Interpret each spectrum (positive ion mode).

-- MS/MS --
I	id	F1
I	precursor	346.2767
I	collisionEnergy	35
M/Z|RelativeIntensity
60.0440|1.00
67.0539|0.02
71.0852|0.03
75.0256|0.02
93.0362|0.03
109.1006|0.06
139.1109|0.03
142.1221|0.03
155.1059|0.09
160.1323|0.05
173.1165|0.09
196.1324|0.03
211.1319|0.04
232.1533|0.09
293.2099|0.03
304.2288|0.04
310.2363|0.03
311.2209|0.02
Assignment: No confident formula. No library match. The spectrum may be mixed. Observed at 263 s.

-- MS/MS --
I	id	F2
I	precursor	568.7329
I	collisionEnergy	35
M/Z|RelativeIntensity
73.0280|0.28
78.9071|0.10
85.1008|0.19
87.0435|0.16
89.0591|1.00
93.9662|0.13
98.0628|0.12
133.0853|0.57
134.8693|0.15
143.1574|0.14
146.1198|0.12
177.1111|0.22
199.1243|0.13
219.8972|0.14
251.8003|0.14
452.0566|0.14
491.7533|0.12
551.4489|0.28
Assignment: No confident formula. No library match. The spectrum may be mixed. Observed at 263 s.

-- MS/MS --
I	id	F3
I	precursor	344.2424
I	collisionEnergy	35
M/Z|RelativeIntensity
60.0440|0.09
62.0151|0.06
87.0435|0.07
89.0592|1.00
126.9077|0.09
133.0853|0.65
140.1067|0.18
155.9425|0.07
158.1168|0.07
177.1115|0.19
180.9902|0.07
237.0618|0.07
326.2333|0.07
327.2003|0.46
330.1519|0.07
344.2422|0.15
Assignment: Ion formula probably C18H34NO5+. The call may need more than this one scan. Confidence 0.84. The spectrum may be mixed. Observed at 264 s.

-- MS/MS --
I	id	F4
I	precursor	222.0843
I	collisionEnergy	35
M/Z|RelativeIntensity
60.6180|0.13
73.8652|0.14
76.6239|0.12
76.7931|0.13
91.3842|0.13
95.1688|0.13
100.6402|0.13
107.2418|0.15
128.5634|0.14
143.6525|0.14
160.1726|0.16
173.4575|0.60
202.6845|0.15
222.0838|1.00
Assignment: Composition C8H13N3NaO3+; not identified further. Another ion of the same compound would help confirm this. Some main peaks are unassigned, so the spectrum may be mixed. Observed at 265 s.

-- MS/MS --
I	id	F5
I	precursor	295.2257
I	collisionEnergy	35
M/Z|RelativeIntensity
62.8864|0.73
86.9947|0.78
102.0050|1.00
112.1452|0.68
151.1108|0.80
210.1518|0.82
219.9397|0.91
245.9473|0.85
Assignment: Ion formula probably C18H31O3+. A better scan would help confirm this. Some main peaks are unassigned, so the spectrum may be mixed. Observed at 265 s.

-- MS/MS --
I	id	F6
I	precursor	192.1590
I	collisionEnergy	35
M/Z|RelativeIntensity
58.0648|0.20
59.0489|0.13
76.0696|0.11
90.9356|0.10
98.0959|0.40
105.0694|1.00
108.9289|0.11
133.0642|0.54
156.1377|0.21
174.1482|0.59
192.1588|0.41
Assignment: Neutral losses: H2O to 174.1482, 2 H2O to 156.1377. Assigned ions: 174.1482 C9H20NO2+, 105.0694 C8H9+. Likely Triisopropanolamine, CC(O)CN(CC(C)O)CC(C)O (C9H21NO3, [M+H]+). Class: Organonitrogen compounds. Confidence 0.84. Observed at 267 s.
Possible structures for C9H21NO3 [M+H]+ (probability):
Triisopropanolamine, CC(O)CN(CC(C)O)CC(C)O (84%)
none of these (16%)

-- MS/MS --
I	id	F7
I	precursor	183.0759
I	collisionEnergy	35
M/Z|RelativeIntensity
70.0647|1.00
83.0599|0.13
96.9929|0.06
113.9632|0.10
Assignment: Fragments: 83.0599 C4H7N2+, 70.0647 C4H8N+. Likely formula C8H10N2O3 ([M+H]+, ion C8H11N2O3+). Confidence 0.90. Observed at 267 s.

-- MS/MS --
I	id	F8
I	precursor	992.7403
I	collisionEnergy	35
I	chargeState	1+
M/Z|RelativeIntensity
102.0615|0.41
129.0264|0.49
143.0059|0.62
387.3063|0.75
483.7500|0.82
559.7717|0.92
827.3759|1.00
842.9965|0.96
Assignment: Ion formula probably C57H102NO12+. A better scan would help confirm this. Some main peaks are unassigned, so the spectrum may be mixed. Observed at 267 s.

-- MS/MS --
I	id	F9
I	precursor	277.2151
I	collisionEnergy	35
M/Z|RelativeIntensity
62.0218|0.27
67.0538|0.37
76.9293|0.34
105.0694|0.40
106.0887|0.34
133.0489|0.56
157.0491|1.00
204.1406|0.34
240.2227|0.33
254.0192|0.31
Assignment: Main product ions: 105.0694 C8H9+, 67.0538 C5H7+. Ion formula probably C18H29O2+. Some main peaks are unassigned, so the spectrum may be mixed. Observed at 267 s.

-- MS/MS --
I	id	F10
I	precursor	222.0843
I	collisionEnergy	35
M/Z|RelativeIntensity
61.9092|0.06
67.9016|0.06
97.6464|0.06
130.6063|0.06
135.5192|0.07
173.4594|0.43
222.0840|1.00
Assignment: Composition C8H13N3NaO3+; not identified further. Another ion of the same compound would help confirm this. Observed at 268 s.

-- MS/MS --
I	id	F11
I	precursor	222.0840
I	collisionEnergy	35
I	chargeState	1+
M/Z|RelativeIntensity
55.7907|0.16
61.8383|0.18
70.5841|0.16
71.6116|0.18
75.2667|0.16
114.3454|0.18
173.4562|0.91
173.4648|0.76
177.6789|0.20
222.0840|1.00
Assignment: Composition C8H13N3NaO3+; not identified further. Another ion of the same compound would help confirm this. Some main peaks are unassigned, so the spectrum may be mixed. Observed at 271 s.

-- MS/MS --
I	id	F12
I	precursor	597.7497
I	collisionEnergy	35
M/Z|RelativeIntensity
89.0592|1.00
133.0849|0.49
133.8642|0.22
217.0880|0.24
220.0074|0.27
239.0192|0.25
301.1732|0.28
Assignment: No confident formula. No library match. Observed at 271 s.

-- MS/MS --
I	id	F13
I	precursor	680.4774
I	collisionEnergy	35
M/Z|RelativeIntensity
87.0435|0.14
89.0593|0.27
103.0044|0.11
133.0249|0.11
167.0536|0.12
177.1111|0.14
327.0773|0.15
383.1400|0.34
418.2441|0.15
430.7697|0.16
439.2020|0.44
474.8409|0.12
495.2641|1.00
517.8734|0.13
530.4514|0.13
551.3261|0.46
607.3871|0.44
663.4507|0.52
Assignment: Neutral losses: NH3 to 663.4507. Main product ions: 663.4507 C42H64O4P+, 495.2641 C30H40O4P+. [M+NH4]+ of C42H63O4P; best candidate, uncertain: Tris(2,4-di-tert-butylphenyl)phosphate, CC(C)(C)c1ccc(OP(=O)(Oc2ccc(C(C)(C)C)cc2C(C)(C)C)Oc2ccc(C(C)(C)C)cc2C(C)(C)C)c(C(C)(C)C)c1. Confidence 0.52. Observed at 271 s.
Possible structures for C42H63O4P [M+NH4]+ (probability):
Tris(2,4-di-tert-butylphenyl)phosphate, CC(C)(C)c1ccc(OP(=O)(Oc2ccc(C(C)(C)C)cc2C(C)(C)C)Oc2ccc(C(C)(C)C)cc2C(C)(C)C)c(C(C)(C)C)c1 (52%)
none of these (48%)

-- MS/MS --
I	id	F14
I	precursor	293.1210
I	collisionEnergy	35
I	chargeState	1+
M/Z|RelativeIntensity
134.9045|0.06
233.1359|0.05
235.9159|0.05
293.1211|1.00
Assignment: Ion formula probably C11H18N4NaO4+. A better scan would help confirm this. Observed at 273 s.

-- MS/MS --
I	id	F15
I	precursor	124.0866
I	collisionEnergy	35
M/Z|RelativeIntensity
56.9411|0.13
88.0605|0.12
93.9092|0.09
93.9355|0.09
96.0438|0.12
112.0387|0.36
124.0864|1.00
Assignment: Composition C6H10N3+; not identified further. A better scan would help confirm this. The spectrum may be mixed. Observed at 273 s.

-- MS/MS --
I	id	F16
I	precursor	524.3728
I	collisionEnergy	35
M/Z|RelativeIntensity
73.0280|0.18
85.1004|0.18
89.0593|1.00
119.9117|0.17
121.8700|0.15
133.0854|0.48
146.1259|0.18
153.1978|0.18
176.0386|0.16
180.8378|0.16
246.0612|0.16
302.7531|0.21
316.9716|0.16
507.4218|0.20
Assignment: No confident formula. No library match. The spectrum may be mixed. Observed at 274 s.

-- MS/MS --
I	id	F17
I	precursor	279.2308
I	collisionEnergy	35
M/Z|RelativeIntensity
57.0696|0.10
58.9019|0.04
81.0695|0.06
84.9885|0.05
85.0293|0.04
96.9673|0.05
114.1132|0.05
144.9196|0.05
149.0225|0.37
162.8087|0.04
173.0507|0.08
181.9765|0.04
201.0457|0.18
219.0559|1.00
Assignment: Ion formula probably C18H31O2+. Another ion of the same compound would help confirm this. Some main peaks are unassigned, so the spectrum may be mixed. The spectrum may be mixed. Observed at 274 s.

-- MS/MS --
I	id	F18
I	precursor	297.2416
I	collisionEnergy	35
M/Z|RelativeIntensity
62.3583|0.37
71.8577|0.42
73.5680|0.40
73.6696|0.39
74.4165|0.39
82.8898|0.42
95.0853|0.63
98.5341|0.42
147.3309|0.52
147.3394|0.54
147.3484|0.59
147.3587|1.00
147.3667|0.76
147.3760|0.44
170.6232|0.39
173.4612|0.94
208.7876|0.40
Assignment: Ion formula probably C18H33O3+. Some main peaks are unassigned, so the spectrum may be mixed. Observed at 275 s.

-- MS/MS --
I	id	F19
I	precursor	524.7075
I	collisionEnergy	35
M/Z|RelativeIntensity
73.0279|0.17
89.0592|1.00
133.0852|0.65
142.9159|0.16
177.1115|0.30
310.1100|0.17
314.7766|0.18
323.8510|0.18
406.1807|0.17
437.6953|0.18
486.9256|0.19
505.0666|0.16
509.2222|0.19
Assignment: No confident formula. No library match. The spectrum may be mixed. Observed at 276 s.

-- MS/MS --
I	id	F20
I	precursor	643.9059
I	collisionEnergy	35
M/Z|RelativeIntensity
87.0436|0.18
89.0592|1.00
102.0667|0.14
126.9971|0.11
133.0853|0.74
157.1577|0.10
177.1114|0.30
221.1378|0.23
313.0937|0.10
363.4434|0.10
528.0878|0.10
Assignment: No confident formula. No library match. The spectrum may be mixed. Observed at 277 s.

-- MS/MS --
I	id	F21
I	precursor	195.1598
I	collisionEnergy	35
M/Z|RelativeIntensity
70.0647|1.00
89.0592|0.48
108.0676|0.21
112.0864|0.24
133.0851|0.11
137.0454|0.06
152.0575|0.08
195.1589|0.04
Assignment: Fragment formulas: 112.0864 C5H10N3+, 70.0647 C4H8N+. Ion formula probably C10H19N4+. Confidence 0.78. The spectrum may be mixed. Observed at 278 s.

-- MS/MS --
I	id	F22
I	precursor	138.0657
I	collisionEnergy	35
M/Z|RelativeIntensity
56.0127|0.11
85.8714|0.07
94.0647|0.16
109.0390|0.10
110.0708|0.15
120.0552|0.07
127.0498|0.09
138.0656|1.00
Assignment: Neutral losses: H2O to 120.0552, CO to 110.0708. Likely formula C6H7N3O ([M+H]+, ion C6H8N3O+). Confidence 0.74. Observed at 278 s.

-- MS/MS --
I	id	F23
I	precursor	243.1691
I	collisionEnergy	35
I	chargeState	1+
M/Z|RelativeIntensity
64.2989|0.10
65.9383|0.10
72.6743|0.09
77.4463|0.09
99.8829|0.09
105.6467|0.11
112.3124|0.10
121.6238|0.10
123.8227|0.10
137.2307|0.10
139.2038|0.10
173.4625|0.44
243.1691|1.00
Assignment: Ion formula probably C12H23N2O3+. A better scan would help confirm this. Observed at 281 s.

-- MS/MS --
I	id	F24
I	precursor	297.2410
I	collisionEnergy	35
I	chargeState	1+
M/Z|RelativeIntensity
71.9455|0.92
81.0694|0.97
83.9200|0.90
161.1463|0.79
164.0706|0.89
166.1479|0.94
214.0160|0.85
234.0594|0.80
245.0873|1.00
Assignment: Ion formula probably C18H33O3+. A better scan would help confirm this. Some main peaks are unassigned, so the spectrum may be mixed. Observed at 281 s.

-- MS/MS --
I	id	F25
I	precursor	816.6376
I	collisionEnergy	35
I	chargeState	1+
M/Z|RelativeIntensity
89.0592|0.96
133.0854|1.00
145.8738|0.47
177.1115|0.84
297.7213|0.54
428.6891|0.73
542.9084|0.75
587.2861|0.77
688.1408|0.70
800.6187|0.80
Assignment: Assigned ions: 177.1115 C8H17O4+, 133.0854 C6H13O3+, 89.0592 C4H9O2+. Likely formula C42H86O13 ([M+NH4]+, ion C42H90NO13+). Some main peaks are unassigned, so the spectrum may be mixed. Observed at 281 s.

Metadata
Sample origin: Homo sapiens
Acquired on: Obitrap ID-X Tribrid
Study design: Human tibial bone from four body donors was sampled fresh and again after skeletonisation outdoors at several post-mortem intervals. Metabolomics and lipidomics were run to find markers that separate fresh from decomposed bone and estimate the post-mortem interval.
Time: 872 days post-mortem
Material: tibial bone
Method: HILIC, positive ESI, metabolomics
Clinical group: deceased body donor
Decomposition stage: Skeletonised
Study: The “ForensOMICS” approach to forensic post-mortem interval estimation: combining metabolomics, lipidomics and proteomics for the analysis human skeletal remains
